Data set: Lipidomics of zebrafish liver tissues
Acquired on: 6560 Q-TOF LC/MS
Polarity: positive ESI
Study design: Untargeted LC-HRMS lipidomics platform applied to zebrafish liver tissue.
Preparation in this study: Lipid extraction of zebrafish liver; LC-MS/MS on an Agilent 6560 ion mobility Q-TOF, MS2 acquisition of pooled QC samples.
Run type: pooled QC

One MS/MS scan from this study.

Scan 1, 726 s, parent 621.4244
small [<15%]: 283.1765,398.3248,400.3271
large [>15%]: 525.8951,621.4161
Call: Best ion formula, uncertain: C30H62NaO11+. Another ion of the same compound would help confirm this.
